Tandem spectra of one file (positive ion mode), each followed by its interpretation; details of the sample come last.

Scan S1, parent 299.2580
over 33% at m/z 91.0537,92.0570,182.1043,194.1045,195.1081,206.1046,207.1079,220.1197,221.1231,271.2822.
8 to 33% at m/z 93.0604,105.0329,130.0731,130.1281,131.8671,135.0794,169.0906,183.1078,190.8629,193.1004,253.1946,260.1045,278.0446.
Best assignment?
Ion formula probably C18H35O3+. A better scan would help confirm this. Some main peaks are unassigned, so the spectrum may be mixed. tR 14.6 min.

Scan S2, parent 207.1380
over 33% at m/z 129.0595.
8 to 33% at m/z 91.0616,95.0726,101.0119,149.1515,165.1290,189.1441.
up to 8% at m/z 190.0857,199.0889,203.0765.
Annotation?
Composition C13H19O2+; not identified further. A better scan would help confirm this. Some main peaks are unassigned, so the spectrum may be mixed. tR 14.9 min.

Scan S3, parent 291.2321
over 33% at m/z 273.2213 [C19H29O+ loss of H2O],291.2314 [precursor].
8 to 33% at m/z 109.1010 [C8H13+ loss of C11H18O2],199.1481,207.1366,215.1797 [C16H23+ loss of C3H8O2],245.2263 [C18H29+ loss of CH2O2],255.2106 [C19H27+ loss of 2 H2O].
up to 8% at m/z 95.0853 [C7H11+ loss of C12H20O2],107.0852 [C8H11+ loss of C11H20O2],121.1013 [C9H13+ loss of C10H18O2],123.1167 [C9H15+ loss of C10H16O2],133.1012 [C10H13+ loss of C9H18O2],135.0807 [C9H11O+ loss of C10H20O],135.1168 [C10H15+ loss of C9H16O2],147.1166 [C11H15+ loss of C8H16O2],149.1325 [C11H17+ loss of C8H14O2],151.1115 [C10H15O+ loss of C9H16O],165.0894,173.1320 [C13H17+ loss of C6H14O2],175.1486 [C13H19+ loss of C6H12O2],190.1096,203.1432 [C14H19O+ loss of C5H12O],217.1585 [C15H21O+ loss of C4H10O],229.1951 [C17H25+ loss of C2H6O2],231.2108 [C17H27+ loss of C2H4O2],233.1893 [C16H25O+ loss of C3H6O],234.1225.
What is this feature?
C19H31O2+; most likely C19H30O2 as [M+H]+. No structure assigned. Confidence 0.80. tR 15.2 min.

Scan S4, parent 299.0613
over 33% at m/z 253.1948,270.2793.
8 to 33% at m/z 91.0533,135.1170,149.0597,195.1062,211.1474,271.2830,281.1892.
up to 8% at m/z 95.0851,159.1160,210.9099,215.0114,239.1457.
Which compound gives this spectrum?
Fragments with one fitting formula: 95.0851 C7H11+. tR 15.6 min.

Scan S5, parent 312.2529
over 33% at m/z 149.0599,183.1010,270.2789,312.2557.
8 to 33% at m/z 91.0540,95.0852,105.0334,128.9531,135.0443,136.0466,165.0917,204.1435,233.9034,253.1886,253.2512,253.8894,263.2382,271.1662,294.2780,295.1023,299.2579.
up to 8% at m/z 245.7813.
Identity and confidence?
Fragments with one fitting formula: 95.0852 C7H11+, 91.0540 C7H7+. Often a marker: 91.0540 (benzyl or tropylium); isomers are possible. tR 15.1 min.

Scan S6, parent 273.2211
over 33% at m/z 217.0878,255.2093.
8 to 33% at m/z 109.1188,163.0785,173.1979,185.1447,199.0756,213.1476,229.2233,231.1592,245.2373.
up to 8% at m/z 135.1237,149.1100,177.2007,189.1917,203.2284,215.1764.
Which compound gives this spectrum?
Ion formula probably C19H29O+. Some main peaks are unassigned, so the spectrum may be mixed. tR 15.0 min.

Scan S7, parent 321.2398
over 33% at m/z 137.0960 [C9H13O+ loss of C9H21NaO2],321.2391 [precursor].
8 to 33% at m/z 95.0855 [C7H11+],109.1011 [C8H13+],121.1010 [C9H13+],123.1164 [C9H15+ loss of C9H19NaO3],135.1167 [C10H15+ loss of C8H19NaO3],139.1115 [C9H15O+ loss of C9H19NaO2],149.1321 [C11H17+ loss of C7H17NaO3],151.1114 [C10H15O+ loss of C8H19NaO2],179.1427 [C12H19O+ loss of C6H15NaO2],235.2053 [C16H27O+ loss of C2H7NaO2].
up to 8% at m/z 97.0777,97.1003 [C7H13+],111.1165 [C8H15+],137.1322 [C10H17+ loss of C8H17NaO3],149.0593,149.0964 [C10H13O+ loss of C8H21NaO2],151.1483 [C11H19+ loss of C7H15NaO3],163.1468,165.1275 [C11H17O+ loss of C7H17NaO2],177.1277,191.1414,193.1582 [C13H21O+ loss of C5H13NaO2],205.1248,245.2234,261.2200 [C18H29O+ loss of H5NaO2],303.2676.
Annotation?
Ion formula probably C18H34NaO3+. Another ion of the same compound would help confirm this. Confidence 0.69. tR 15.1 min.

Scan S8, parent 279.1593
over 33% at m/z 149.0233 [C8H5O3+ loss of C8H18O],261.2208.
8 to 33% at m/z 95.0851 [C7H11+ loss of C9H12O4],121.1009 [C9H13+ loss of C7H10O4],123.1163 [C9H15+ loss of C7H8O4],134.0303,221.1875,243.2111,274.0967.
up to 8% at m/z 104.1096.
What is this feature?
Composition C16H23O4+; not identified further. Class: Benzene and substituted derivatives. A better scan would help confirm this. Confidence 0.97. tR 15.2 min.

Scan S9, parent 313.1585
over 33% at m/z 91.0538 [C7H7+],117.0697 [C9H9+ loss of C14H12O],149.0596,235.1117 [C17H15O+ loss of C6H6].
8 to 33% at m/z 105.0334 [C7H5O+],107.0489 [C7H7O+],217.1010 [C17H13+ loss of C6H8O],284.2943,285.2978.
up to 8% at m/z 193.1021,270.2801,295.1472 [C23H19+ loss of H2O].
Best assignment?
Ion formula probably C23H21O+. This spectrum alone may not be enough to confirm it. Confidence 0.65. tR 16.1 min.
Candidates for C23H20O [M+H]+, with the chance of each: 1,3,5-triphenylpent-4-en-1-one, O=C(CC(C=Cc1ccccc1)c1ccccc1)c1ccccc1 (0.11) | not listed (0.89)

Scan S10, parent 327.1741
over 33% at m/z 98.9839,105.0333 [C7H5O+],207.1166 [C16H15+ loss of C8H8O].
8 to 33% at m/z 91.0539 [C7H7+],105.0697 [C8H9+],129.0698 [C10H9+ loss of C14H14O],137.1077,154.1230,169.1332,174.9921,205.1006 [C16H13+ loss of C8H10O],221.0952 [C16H13O+ loss of C8H10],225.1455,231.1161 [C18H15+ loss of C6H8O],267.1923,284.2950.
up to 8% at m/z 107.0494 [C7H7O+],117.0689 [C9H9+],131.0847 [C10H11+ loss of C14H12O],151.1225,155.1177,164.9205,205.1224,209.0968 [C15H13O+ loss of C9H10],210.9140,223.1143,249.1277 [C18H17O+ loss of C6H6],309.1635 [C24H21+ loss of H2O].
Identity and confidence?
Ion formula probably C24H23O+. Confidence 0.51. tR 16.3 min.
Candidates for C24H22O [M+H]+, with the chance of each: O=C(CC(CC=Cc1ccccc1)c1ccccc1)c1ccccc1 (in silico) (0.07) | 1,3,4-triphenylhex-5-en-1-one, C=CC(c1ccccc1)C(CC(=O)c1ccccc1)c1ccccc1 (0.06) | CC(=CC(CC(=O)c1ccccc1)c1ccccc1)c1ccccc1 (in silico) (0.03) | not listed (0.84)

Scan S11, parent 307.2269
over 33% at m/z 220.1820 [C15H24O+•],247.2055 [C17H27O+ loss of C2H4O2],274.2286.
8 to 33% at m/z 95.0855 [C7H11+],109.1009 [C8H13+ loss of C11H18O3],121.1006 [C9H13+ loss of C10H18O3],123.1163 [C9H15+ loss of C10H16O3],203.1418 [C14H19O+ loss of C5H12O2],226.8856,229.1017,290.2233 [C19H30O2+•],307.2270 [precursor].
up to 8% at m/z 133.1033,135.1166 [C10H15+ loss of C9H16O3],149.0599 [C9H9O2+ loss of C10H22O],174.9476,219.1754,273.2214,289.2525.
Annotation?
C19H31O3+; most likely C19H30O3 as [M+H]+. No structure assigned. Confidence 0.79. tR 16.3 min.

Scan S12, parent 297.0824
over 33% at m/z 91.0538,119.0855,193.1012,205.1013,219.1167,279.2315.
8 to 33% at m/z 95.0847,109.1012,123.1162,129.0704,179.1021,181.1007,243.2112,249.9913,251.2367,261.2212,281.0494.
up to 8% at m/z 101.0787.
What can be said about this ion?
Fragments with one fitting formula: 95.0847 C7H11+, 91.0538 C7H7+. Often a marker: 91.0538 (benzyl or tropylium); isomers are possible. tR 16.3 min.

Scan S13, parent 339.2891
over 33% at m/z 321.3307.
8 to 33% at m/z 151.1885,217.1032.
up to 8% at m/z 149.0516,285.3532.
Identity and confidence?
Composition C21H39O3+; not identified further. A better scan would help confirm this. Some main peaks are unassigned, so the spectrum may be mixed. tR 14.8 min.

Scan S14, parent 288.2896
over 33% at m/z 288.2894 [precursor].
8 to 33% at m/z 106.0860 [C4H12NO2+ loss of C13H26].
up to 8% at m/z 227.2004,270.2786 [C17H36NO+ loss of H2O].
Annotation?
Composition C17H38NO2+; not identified further. Confidence 1.00. tR 14.8 min.
Candidates for C17H34O2 [M+NH4]+, with the chance of each: Methyl hexadecanoate, CCCCCCCCCCCCCCCC(=O)OC (0.30) | FA 17:0, CCCCCCCCCCCCCCCCC(=O)O (0.08) | not listed (0.62)

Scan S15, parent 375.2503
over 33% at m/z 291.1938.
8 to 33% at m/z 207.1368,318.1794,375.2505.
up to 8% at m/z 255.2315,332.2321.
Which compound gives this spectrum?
Unassigned. tR 15.4 min.

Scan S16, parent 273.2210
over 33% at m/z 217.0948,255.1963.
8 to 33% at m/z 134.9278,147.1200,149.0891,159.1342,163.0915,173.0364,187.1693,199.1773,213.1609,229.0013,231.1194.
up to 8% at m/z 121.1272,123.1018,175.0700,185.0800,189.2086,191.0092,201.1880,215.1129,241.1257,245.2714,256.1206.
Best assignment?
Composition C19H29O+; not identified further. A better scan would help confirm this. Some main peaks are unassigned, so the spectrum may be mixed. tR 16.0 min.

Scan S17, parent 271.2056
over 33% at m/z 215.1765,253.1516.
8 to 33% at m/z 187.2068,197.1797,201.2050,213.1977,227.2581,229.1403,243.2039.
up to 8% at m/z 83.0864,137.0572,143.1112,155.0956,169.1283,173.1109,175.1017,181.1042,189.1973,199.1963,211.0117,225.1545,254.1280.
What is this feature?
Composition C19H27O+; not identified further. A better scan would help confirm this. Some main peaks are unassigned, so the spectrum may be mixed. tR 15.5 min.

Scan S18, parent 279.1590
over 33% at m/z 149.0233 [C8H5O3+ loss of C8H18O].
8 to 33% at m/z 95.0853 [C7H11+ loss of C9H12O4],109.1007 [C8H13+ loss of C8H10O4],111.0699,121.1004 [C9H13+ loss of C7H10O4],123.1180,131.1392,161.9010,177.1263 [C12H17O+ loss of C4H6O3],223.1685 [C14H23O2+ loss of C2O2],232.9519,259.7849,261.2220.
Annotation?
C16H23O4+; most likely C16H22O4 as [M+H]+. No structure assigned. Class: Benzene and substituted derivatives. Confidence 0.90. tR 16.2 min.
Candidates for C16H22O4 [M+H]+, with the chance of each: Dibutyl phthalate, CCCCOC(=O)c1ccccc1C(=O)OCCCC (0.30) | Diisobutyl phthalate, CC(C)COC(=O)c1ccccc1C(=O)OCC(C)C (0.07) | MEHP, CCCCC(CC)COC(=O)c1ccccc1C(=O)O (0.05) | not listed (0.58)

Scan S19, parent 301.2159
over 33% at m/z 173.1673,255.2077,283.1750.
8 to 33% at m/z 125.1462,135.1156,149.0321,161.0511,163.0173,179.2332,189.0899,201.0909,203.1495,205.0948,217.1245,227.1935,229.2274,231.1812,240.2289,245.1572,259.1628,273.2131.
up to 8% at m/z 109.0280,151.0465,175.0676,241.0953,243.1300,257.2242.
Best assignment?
Ion formula probably C20H29O2+. Some main peaks are unassigned, so the spectrum may be mixed. tR 15.6 min.

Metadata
Species: Homo sapiens
MS platform: LTQ Orbitrap Velos
Method: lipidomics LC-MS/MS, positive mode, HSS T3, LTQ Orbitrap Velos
Time: 12 h
Material: primary lung fibroblasts
Treatment: icMERS-CoV infection
Data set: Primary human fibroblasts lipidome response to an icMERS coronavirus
